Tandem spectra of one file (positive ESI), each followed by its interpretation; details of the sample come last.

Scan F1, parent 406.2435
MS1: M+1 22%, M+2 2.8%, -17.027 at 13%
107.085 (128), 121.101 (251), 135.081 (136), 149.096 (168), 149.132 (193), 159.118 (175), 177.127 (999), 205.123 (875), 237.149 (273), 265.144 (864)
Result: Likely formula C19H32O8 ([M+NH4]+, ion C19H36NO8+). Likely class: Carboxylic acids and derivatives. (p = 0.77). Eluted at 47 s. CE 50.
Peak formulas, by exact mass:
  205.123: C13H17O2+
  177.127: C12H17O+
  149.132: C11H17+
  149.096: C10H13O+
  135.081: C9H11O+
  121.101: C9H13+
  107.085: C8H11+

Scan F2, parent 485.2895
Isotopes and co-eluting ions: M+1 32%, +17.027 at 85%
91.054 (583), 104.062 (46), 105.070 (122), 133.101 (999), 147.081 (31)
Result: Likely CCCc1ccc(C2OC(C(O)CO)C3OC(c4ccc(CCC)cc4)OC(CCC)C3O2)cc1 (C29H40O6, [M+H]+). Likely class: Benzene and substituted derivatives. (p = 0.87). Eluted at 47 s. CE 50.
Peak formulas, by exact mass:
  133.101: C10H13+
  105.070: C8H9+
  91.054: C7H7+ benzyl/tropylium
Structure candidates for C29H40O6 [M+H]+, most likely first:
  87% CCCc1ccc(C2OC(C(O)CO)C3OC(c4ccc(CCC)cc4)OC(CCC)C3O2)cc1
  13% none of these

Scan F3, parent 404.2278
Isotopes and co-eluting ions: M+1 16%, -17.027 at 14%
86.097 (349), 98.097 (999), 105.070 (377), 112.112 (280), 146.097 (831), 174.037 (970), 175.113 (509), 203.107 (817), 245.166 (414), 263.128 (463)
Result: Fragments with one fitting formula: 146.097 C10H12N+, 112.112 C7H14N+, 105.070 C8H9+, 98.097 C6H12N+, 86.097 C5H12N+. Often a marker: 86.097 (leucine or isoleucine immonium); isomers are possible. Eluted at 47 s. CE 50.

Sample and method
Organism: Escherichia coli
Instrument: Thermo Orbitrap Exploris 240
This injection: strain: clinical isolate; time: 0 h; dose: 4x MIC; material: culture supernatant
Dataset: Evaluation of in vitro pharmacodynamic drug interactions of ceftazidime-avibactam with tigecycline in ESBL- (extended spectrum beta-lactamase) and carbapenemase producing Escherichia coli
